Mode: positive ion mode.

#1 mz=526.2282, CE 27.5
very strong (above 60% of base peak): [107.0495 [C7H7O+]]
Assignment: Ion formula probably C25H36NO11+. (p = 0.89).

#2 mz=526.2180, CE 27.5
very strong (above 60% of base peak): [361.1391, 166.0863 [C9H12NO2+]]
strong (25-60%): [110.0967 [C7H12N+], 138.0912 [C8H12NO+], 120.0809 [C8H10N+], 301.1182 [C16H17N2O4+], 329.1123 [C14H19NO8+•], 313.1180, 494.1923 [C26H28N3O7+], 96.0812 [C6H10N+]]
medium (5-25%): [508.2069, 70.0658 [C4H8N+], 255.1123, 526.2161 [C27H32N3O8+ (precursor)]]
Assignment: Likely formula C27H31N3O8 ([M+H]+, ion C27H32N3O8+). (p = 0.80).

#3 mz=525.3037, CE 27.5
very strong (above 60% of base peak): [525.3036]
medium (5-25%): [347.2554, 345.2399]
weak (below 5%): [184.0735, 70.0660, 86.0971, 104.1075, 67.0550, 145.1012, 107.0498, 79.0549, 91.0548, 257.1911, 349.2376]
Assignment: Small ions: 145.1012 C11H13+, 107.0498 C7H7O+, 104.1075 C5H14NO+, 91.0548 C7H7+, 86.0971 C5H12N+, 79.0549 C6H7+.

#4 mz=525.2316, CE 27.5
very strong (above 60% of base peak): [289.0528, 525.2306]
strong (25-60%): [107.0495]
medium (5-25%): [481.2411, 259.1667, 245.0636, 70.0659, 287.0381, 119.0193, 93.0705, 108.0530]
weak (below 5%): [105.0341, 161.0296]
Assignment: Ion formula probably C24H38NaO11+. This spectrum alone may not be enough to confirm it.

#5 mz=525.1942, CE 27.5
very strong (above 60% of base peak): [216.0880, 240.0879]
strong (25-60%): [393.1515, 300.1089 [C13H18NO7+], 70.0659 [C4H8N+]]
medium (5-25%): [86.0970 [C5H12N+], 84.0813 [C5H10N+], 110.0715 [C5H8N3+], 361.1255, 225.0647, 230.1036, 72.0815 [C4H10N+], 375.1404 [C15H23N2O9+], 204.0876]
Assignment: Tentatively COC(=O)NC(C(=O)OC)C(O)Cc1c(C)nc2n(C)c3c(ncn3C3OC(CO)C(O)C3O)c(=O)n12 (C21H28N6O10, [M+H]+). (p = 0.56).
Structure candidates for C21H28N6O10 [M+H]+, most likely first: COC(=O)NC(C(=O)OC)C(O)Cc1c(C)nc2n(C)c3c(ncn3C3OC(CO)C(O)C3O)c(=O)n12: 0.56 | other: 0.44

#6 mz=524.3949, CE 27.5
very strong (above 60% of base peak): [67.0550 [C5H7+], 229.1434 [C12H21O4+], 109.1016 [C8H13+], 335.2579]
strong (25-60%): [489.3568, 81.0705 [C6H9+], 70.0215]
medium (5-25%): [93.0704 [C7H9+], 95.0861 [C7H11+], 173.1173 [C9H17O3+], 79.0548 [C6H7+], 261.2212 [C18H29O+], 121.1011 [C9H13+], 155.1061]
Assignment: Ion formula probably C30H54NO6+.

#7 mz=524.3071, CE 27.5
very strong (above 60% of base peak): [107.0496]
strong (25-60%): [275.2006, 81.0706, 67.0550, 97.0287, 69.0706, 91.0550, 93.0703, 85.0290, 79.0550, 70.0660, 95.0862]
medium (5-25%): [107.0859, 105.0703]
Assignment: Small ions: 107.0859 C8H11+, 107.0496 C7H7O+, 105.0703 C8H9+, 97.0287 C5H5O2+, 95.0862 C7H11+, 93.0703 C7H9+, 91.0550 C7H7+, 85.0290 C4H5O2+, 81.0706 C6H9+, 79.0550 C6H7+. Formula candidates: C24H46NO11+ (score 0.29, explains 76%).

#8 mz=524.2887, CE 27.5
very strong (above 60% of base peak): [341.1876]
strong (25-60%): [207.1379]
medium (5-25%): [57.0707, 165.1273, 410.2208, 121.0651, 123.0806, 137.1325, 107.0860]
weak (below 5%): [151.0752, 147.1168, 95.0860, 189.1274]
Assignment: Small ions: 137.1325 C10H17+, 123.0806 C8H11O+, 121.0651 C8H9O+, 107.0860 C8H11+.

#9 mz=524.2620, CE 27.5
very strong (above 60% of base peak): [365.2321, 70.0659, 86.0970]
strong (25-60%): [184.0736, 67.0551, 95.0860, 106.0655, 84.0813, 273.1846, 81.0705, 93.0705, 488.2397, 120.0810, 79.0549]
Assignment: Small ions: 120.0810 C8H10N+, 106.0655 C7H8N+, 95.0860 C7H11+, 93.0705 C7H9+, 86.0970 C5H12N+, 84.0813 C5H10N+, 81.0705 C6H9+, 79.0549 C6H7+.

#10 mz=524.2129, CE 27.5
very strong (above 60% of base peak): [107.0495 [C7H7O+]]
strong (25-60%): [105.0339 [C7H5O+]]
medium (5-25%): [267.0862 [C13H15O6+], 97.0288 [C5H5O2+], 249.0765 [C13H13O5+]]
weak (below 5%): [123.0444 [C7H7O2+], 81.0342 [C5H5O+], 95.0496 [C6H7O+]]
Assignment: Ion formula probably C25H34NO11+. (p = 0.81).

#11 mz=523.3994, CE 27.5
very strong (above 60% of base peak): [105.0703 [C8H9+]]
strong (25-60%): [81.0341 [C5H5O+], 267.1593 [C15H23O4+], 313.2737 [C19H37O3+], 57.0707 [C4H9+]]
medium (5-25%): [193.1225 [C12H17O2+], 81.0706 [C6H9+], 67.0550 [C5H7+], 95.0860 [C7H11+], 505.3940, 91.0548 [C7H7+], 71.0863 [C5H11+], 69.0706 [C5H9+], 89.0603]
Assignment: Likely formula C31H54O6 ([M+H]+, ion C31H55O6+). (p = 0.80).

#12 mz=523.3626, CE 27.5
very strong (above 60% of base peak): [245.1383 [C12H21O5+], 67.0549 [C5H7+], 97.1016 [C7H13+], 81.0705 [C6H9+], 55.0550 [C4H7+], 125.0962 [C8H13O+], 189.1120 [C9H17O4+], 227.1274 [C12H19O4+], 261.2212 [C18H29O+], 95.0859 [C7H11+], 335.2575, 93.0703 [C7H9+]]
strong (25-60%): [79.0548 [C6H7+], 107.0858 [C8H11+]]
Assignment: Ion formula probably C30H51O7+.

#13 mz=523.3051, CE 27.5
very strong (above 60% of base peak): [105.0702 [C8H9+]]
medium (5-25%): [89.0602, 121.0649 [C8H9O+], 315.1799, 133.0859, 165.0910 [C10H13O2+], 147.0804 [C10H11O+], 103.0545 [C8H7+], 79.0548 [C6H7+]]
weak (below 5%): [91.0547 [C7H7+], 93.0704 [C7H9+]]
Assignment: Ion formula probably C32H43O6+. (p = 0.63).

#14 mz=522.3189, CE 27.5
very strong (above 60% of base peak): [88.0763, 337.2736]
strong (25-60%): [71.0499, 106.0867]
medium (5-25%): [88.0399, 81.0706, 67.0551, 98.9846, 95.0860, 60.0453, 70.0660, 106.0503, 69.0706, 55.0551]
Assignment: Small ions: 106.0867 C4H12NO2+, 106.0503 C3H8NO3+, 95.0860 C7H11+, 88.0763 C4H10NO+, 88.0399 C3H6NO2+, 81.0706 C6H9+.

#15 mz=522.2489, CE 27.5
very strong (above 60% of base peak): [121.0287 [C7H5O2+]]
medium (5-25%): [107.0495 [C7H7O+], 260.1645 [C16H22NO2+], 278.1751 [C16H24NO3+], 402.2271, 296.1860 [C16H26NO4+], 416.2066 [C23H30NO6+], 148.0756 [C9H10NO+], 65.0394 [C5H5+]]
weak (below 5%): [111.0443 [C6H7O2+]]
Assignment: Ion formula probably C30H36NO7+. (p = 0.82).

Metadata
Study organism: Cucurbita moschata
Acquired on: Q Exactive
Dataset: Reference metabolome of Cucurbita moschata, several tissues, redundant spectra removed
